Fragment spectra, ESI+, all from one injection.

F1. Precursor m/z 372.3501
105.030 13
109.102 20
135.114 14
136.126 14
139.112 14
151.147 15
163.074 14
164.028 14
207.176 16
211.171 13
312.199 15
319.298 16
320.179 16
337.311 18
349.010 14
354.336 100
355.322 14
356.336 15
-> Ion formula probably C22H46NO3+. RT 583 s.

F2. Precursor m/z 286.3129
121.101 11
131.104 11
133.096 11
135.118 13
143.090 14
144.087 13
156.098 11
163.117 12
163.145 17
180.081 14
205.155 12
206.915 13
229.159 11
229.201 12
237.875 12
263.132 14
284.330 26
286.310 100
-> Ion formula probably C18H40NO+. A better scan would help confirm this. Some main peaks are unassigned, so the spectrum may be mixed. RT 600 s.

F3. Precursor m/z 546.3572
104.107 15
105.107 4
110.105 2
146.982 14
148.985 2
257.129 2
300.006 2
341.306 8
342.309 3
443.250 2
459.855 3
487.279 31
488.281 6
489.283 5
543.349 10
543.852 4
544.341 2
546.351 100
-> Ion formula probably C26H54NNaO7P+. Likely class: Glycerophospholipids. RT 606 s.

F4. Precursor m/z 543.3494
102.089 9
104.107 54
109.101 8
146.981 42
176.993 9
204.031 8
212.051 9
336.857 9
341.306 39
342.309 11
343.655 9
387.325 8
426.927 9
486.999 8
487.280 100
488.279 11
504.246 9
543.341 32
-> Mass differences fit C4H8 to 487.280. Low-mass fragments fit 104.107 C5H14NO+. RT 609 s.

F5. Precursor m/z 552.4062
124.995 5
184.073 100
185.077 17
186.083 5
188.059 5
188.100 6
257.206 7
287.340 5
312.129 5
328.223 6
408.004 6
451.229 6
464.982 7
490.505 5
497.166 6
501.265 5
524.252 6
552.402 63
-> C28H59NO7P+; most likely C28H58NO7P as [M+H]+. No structure assigned. Likely class: Glycerophospholipids. RT 612 s.

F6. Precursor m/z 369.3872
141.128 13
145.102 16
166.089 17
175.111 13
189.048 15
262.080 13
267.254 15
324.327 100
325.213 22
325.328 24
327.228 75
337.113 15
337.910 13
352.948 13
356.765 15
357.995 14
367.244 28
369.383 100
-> Mass differences fit C2H7N to 324.327. RT 613 s.

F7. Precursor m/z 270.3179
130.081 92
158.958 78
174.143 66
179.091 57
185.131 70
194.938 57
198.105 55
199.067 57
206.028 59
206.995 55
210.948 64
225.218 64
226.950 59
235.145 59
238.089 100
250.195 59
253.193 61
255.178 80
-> Ion formula probably C18H40N+. A better scan would help confirm this. Some main peaks are unassigned, so the spectrum may be mixed. RT 615 s.

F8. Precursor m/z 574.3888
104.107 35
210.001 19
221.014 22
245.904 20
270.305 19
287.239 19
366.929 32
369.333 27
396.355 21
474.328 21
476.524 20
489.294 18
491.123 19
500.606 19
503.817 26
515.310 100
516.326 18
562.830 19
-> Ion formula probably C28H58NNaO7P+. A better scan would help confirm this. RT 624 s.

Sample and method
Sample origin: Veillonella oral taxon 158
Instrument: maXis
Material: biofilm extract
Study: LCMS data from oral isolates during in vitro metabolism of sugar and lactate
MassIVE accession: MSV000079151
